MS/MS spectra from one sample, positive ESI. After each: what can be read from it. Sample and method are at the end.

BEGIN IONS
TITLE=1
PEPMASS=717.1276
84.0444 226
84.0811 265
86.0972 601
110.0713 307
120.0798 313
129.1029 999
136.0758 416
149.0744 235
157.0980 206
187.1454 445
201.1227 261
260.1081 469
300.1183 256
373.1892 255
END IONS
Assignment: By mass alone: 157.0980 C7H13N2O2+, 129.1029 C6H13N2O+, 110.0713 C5H8N3+, 86.0972 C5H12N+, 84.0811 C5H10N+, 84.0444 C4H6NO+. Commonly read as 110.0713 (histidine immonium), 86.0972 (leucine or isoleucine immonium), 84.0811 (lysine or pipecolate immonium), though other structures fit. It comes off at 4.0 min.

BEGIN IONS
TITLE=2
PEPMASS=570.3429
86.0979 52
104.1069 341 C5H14NO+
184.0740 999
185.0775 83
258.1077 60
412.2098 86 C17H35NO8P+ (loss of C9H18O2)
452.2394 32
534.3118 59
552.3281 155
553.3344 51
567.8076 31
570.3419 185 C26H53NO10P+ (precursor)
END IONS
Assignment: A weak lead: LPC 18:1;O3, C26H52NO10P, [M+H]+. Confidence 0.93. It comes off at 4.0 min.

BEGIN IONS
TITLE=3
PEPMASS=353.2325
83.0492 411 C5H7O+
91.0531 228
101.0602 999 C5H9O2+
105.0701 145 C8H9+
111.0435 722 C6H7O2+
117.0703 193 C9H9+
119.0858 351 C9H11+
129.0559 200 C6H9O3+
131.0863 203 C10H11+
133.1017 209 C10H13+
143.0866 254 C11H11+
157.1019 411 C12H13+ (loss of C8H20O5)
185.0967 192 C13H13O+ (loss of C7H20O4)
189.1640 297 C14H21+ (loss of C6H12O5)
END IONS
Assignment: [M+H]+ of C20H32O5; a weak lead is PGI2, CCCCCC(O)C=CC1C(O)CC2OC(=CCCCC(=O)O)CC21 or something close to it. Confidence 0.52. It comes off at 4.1 min.
Candidates, with the chance of each: 6-keto-PGF1a, CCCCCC(O)C=CC1C(O)CC(O)C1CC(=O)CCCCC(=O)O as [M+H-H2O]+ (0.30) | PGI2, CCCCCC(O)C=CC1C(O)CC2OC(=CCCCC(=O)O)CC21 as [M+H]+ (0.19) | not listed (0.51)

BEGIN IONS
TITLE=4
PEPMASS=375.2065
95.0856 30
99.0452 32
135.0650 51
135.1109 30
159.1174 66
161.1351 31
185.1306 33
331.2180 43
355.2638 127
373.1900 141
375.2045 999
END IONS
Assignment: Precursor loses CO2 to 331.2180. By mass alone: 159.1174 C12H15+, 95.0856 C7H11+. It comes off at 4.7 min.

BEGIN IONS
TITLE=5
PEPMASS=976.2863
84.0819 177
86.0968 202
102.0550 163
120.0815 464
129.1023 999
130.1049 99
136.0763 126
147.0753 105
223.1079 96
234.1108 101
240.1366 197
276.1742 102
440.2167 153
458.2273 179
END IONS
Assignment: By mass alone: 136.0763 C8H10NO+, 120.0815 C8H10N+, 102.0550 C4H8NO2+, 86.0968 C5H12N+. Commonly read as 120.0815 (phenylalanine immonium), 86.0968 (leucine or isoleucine immonium), though other structures fit. It comes off at 4.9 min.

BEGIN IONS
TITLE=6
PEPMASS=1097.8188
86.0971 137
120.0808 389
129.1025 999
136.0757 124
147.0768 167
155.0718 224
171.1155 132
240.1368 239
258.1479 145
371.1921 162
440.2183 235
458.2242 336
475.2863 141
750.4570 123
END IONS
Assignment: By mass alone: 147.0768 C5H11N2O3+, 129.1025 C6H13N2O+, 120.0808 C8H10N+, 86.0971 C5H12N+. Commonly read as 120.0808 (phenylalanine immonium), though other structures fit. It comes off at 4.9 min.

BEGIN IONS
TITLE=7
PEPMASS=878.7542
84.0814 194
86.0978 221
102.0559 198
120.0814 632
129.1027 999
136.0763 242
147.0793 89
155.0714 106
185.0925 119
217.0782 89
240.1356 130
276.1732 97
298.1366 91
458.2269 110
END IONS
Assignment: By mass alone: 155.0714 C8H11O3+, 136.0763 C8H10NO+, 129.1027 C6H13N2O+, 120.0814 C8H10N+, 102.0559 C4H8NO2+, 84.0814 C5H10N+. Commonly read as 136.0763 (tyrosine immonium), 120.0814 (phenylalanine immonium), 84.0814 (lysine or pipecolate immonium), though other structures fit. It comes off at 4.9 min.

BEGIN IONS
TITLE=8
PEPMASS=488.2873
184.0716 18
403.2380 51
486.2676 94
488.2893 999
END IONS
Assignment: Tentative composition C28H39N3NaO3+. This scan alone may not settle the call. It comes off at 5.0 min.

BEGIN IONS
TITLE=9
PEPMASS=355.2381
98.0606 432 C5H8NO+
112.0760 120 C6H10NO+
119.0885 81
124.0762 874 C7H10NO+
129.0695 254 C10H9+
131.0858 136 C10H11+
138.0911 95 C8H12NO+
143.0843 123
157.1025 411 C12H13+ (loss of C10H18N2O2)
159.1176 889 C12H15+ (loss of C10H16N2O2)
160.1207 130
185.1327 999 C14H17+ (loss of C8H14N2O2)
270.1851 183 C18H24NO+ (loss of C4H7NO)
355.2372 132
END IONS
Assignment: Tentative composition C22H31N2O2+. Confidence 0.77. It comes off at 5.1 min.

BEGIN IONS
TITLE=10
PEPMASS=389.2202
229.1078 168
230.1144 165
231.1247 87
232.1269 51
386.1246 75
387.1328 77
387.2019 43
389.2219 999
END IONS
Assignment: Tentative composition C23H30N2NaO2+. This scan alone may not settle the call. It comes off at 5.3 min.

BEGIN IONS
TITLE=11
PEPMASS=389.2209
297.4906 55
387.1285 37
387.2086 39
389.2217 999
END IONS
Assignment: Tentative composition C21H25N8+. This scan alone may not settle the call. It comes off at 5.3 min.

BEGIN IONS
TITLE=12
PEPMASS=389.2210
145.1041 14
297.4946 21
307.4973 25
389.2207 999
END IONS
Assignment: Tentative composition C23H30N2NaO2+. This scan alone may not settle the call. It comes off at 5.4 min.

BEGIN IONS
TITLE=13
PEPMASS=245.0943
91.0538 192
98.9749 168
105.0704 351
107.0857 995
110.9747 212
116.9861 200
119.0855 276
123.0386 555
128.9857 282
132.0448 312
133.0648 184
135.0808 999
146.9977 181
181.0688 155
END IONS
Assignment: By mass alone: 135.0808 C9H11O+, 119.0855 C9H11+, 107.0857 C8H11+, 105.0704 C8H9+, 91.0538 C7H7+. Commonly read as 91.0538 (benzyl or tropylium), though other structures fit. It comes off at 5.7 min.

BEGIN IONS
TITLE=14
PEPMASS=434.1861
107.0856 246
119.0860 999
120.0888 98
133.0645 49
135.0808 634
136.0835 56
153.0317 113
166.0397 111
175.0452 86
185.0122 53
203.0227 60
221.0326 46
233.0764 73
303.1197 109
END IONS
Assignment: By mass alone: 135.0808 C9H11O+, 119.0860 C9H11+, 107.0856 C8H11+. It comes off at 5.7 min.

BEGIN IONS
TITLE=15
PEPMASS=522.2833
88.0407 35
98.9860 87
106.0491 43
123.1169 53 C9H15+
155.0109 109 C3H8O5P+
163.1481 51 C12H19+
173.0224 158 C3H10O6P+
184.0744 999
185.0748 66
337.2732 617 C21H37O3+ (loss of C3H8NO6P)
338.2808 227
339.2815 35
350.2735 91
385.2784 47
END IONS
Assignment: A weak lead: LPS 18:2, C24H44NO9P, [M+H]+. Confidence 0.67. It comes off at 6.1 min.

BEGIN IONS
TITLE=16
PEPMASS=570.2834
88.0404 195 C3H6NO2+
98.9836 235 H4O4P+
106.0495 106 C3H8NO3+
119.0870 151
131.0860 174 C10H11+
133.1030 145
145.1013 133 C11H13+
155.0120 113
157.1026 105 C12H13+
173.0209 239 C3H10O6P+
184.0746 303
385.2765 999 C25H37O3+ (loss of C3H8NO6P)
386.2782 311
481.2348 257 C25H38O7P+ (loss of C3H7NO2)
END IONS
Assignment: Likely the lipid LPS 22:6 (C28H44NO9P, [M+H]+). Confidence 0.80. It comes off at 6.1 min.

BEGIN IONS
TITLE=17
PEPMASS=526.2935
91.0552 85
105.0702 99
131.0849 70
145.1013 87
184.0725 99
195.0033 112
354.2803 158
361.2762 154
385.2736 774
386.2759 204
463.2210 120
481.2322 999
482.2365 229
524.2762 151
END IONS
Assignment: Tentative composition C27H45NO7P+. It comes off at 6.2 min.

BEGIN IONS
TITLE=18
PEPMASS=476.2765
120.9670 108
184.0741 88
195.0034 131 C3H9NaO6P+
313.2741 400 C19H37O3+ (loss of C2H7NNaO4P)
314.2784 144
353.2673 57 C19H38NaO4+ (loss of C2H6NO3P)
405.1626 104
415.2256 125
423.1770 46
433.2331 999 C19H39NaO7P+ (loss of C2H5N)
434.2376 232
476.2761 72 C21H44NNaO7P+ (precursor)
END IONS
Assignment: Likely the lipid LPE 16:0 (C21H44NO7P, [M+Na]+). Confidence 0.90. It comes off at 6.4 min.

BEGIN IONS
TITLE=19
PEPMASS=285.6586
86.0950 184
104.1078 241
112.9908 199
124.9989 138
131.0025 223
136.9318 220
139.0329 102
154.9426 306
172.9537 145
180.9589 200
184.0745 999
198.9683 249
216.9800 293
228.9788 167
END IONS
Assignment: Likely inorganic or metal-containing ion. This scan alone may not settle the call. Confidence 0.78. It comes off at 6.4 min.

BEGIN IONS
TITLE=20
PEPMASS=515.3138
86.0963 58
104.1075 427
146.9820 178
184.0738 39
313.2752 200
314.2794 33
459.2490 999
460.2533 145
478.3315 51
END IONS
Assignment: By mass alone: 104.1075 C5H14NO+, 86.0963 C5H12N+. Commonly read as 104.1075 (choline), though other structures fit. It comes off at 6.4 min.

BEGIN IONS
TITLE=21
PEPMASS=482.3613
86.0967 169 C5H12N+
104.1073 773 C5H14NO+
105.1110 49
125.0002 353 C2H6O4P+
155.0092 38
181.0273 204 C5H10O5P+
184.0742 999
185.0776 69
240.1007 151 C8H19NO5P+
308.2940 94
339.2897 653 C21H39O3+ (loss of C3H14NO3P)
340.2939 124
480.3461 493
482.3616 343 C24H53NO6P+ (precursor)
END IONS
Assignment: Likely the lipid LPC O-16:0 (C24H52NO6P, [M+H]+). Confidence 0.75. It comes off at 6.6 min.

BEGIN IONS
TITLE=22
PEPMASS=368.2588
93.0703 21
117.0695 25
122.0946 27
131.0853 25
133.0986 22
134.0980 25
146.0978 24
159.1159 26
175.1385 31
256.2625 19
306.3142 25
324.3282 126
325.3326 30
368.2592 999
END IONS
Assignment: Tentative composition C24H34NO2+. It comes off at 6.8 min.

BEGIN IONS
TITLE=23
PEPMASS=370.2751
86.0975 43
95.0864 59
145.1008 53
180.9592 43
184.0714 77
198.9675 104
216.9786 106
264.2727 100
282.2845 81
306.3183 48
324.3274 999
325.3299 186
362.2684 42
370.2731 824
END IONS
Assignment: Tentative composition C24H36NO2+. This scan alone may not settle the call. Some main peaks are unassigned, so the spectrum may be mixed. It comes off at 6.8 min.

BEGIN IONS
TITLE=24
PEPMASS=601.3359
98.9843 42 H4O4P+
155.0117 141 C3H8O5P+
173.0207 39
184.0745 52
261.0389 32
267.2695 36
341.3057 999 C21H41O3+
342.3100 248
343.3121 50
END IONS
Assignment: Likely the lipid LPI 18:0 (C27H53O12P, [M+H]+). Confidence 0.78. It comes off at 6.9 min.

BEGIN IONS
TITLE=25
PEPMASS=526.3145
88.0398 31
98.9847 35
124.9999 33
155.0117 61 C3H8O5P+
173.0215 49 C3H10O6P+
184.0738 999
185.0767 59
341.3055 488 C21H41O3+ (loss of C3H8NO6P)
342.3094 131
354.2997 62 C21H40NO3+ (loss of C3H9O6P)
END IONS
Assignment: A weak lead: LPS 18:0, C24H48NO9P, [M+H]+. Confidence 0.58. It comes off at 7.0 min.

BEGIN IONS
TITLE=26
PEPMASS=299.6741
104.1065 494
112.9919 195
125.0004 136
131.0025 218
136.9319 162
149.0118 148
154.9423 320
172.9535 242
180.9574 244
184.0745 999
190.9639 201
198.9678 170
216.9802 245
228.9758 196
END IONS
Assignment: No confident match or formula. It comes off at 7.0 min.

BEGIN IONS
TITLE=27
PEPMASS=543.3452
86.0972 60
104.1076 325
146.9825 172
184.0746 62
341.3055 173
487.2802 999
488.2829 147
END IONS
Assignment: By mass alone: 104.1076 C5H14NO+, 86.0972 C5H12N+. Commonly read as 104.1076 (choline), though other structures fit. It comes off at 7.0 min.

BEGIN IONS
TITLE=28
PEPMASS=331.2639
79.0542 140 C6H7+
91.0547 576 C7H7+
93.0703 142 C7H9+
105.0695 999 C8H9+
107.0850 137 C8H11+
117.0699 183 C9H9+
119.0860 636 C9H11+
121.1015 127 C9H13+
131.0858 458 C10H11+
133.1015 419 C10H13+ (loss of C12H22O2)
135.1161 192
145.1015 282 C11H13+ (loss of C11H22O2)
147.1170 169 C11H15+ (loss of C11H20O2)
331.2632 260 C22H35O2+ (precursor)
END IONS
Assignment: C22H35O2+; most likely C22H34O2 as [M+H]+. No structure assigned. Class: Fatty Acyls. Confidence 0.81. It comes off at 7.1 min.

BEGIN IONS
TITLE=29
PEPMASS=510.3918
86.0961 191 C5H12N+
89.0609 68
104.1078 798 C5H14NO+
125.0020 242
133.0859 68
181.0306 79
184.0748 999
185.0784 89
240.0963 81
478.3345 64
507.3002 54
508.3065 57
508.3787 216
510.3946 645 C26H57NO6P+ (precursor)
END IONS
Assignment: Likely the lipid LPC O-18:0 (C26H56NO6P, [M+H]+). Confidence 0.75. It comes off at 7.2 min.

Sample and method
Organism or sample type: Mus musculus
Acquired on: impact
Preparation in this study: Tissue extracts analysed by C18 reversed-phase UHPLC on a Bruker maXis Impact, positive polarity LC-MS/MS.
Material: uterus
Treatment: Candida colonization
Method: C18 RP-UHPLC positive maXis Impact
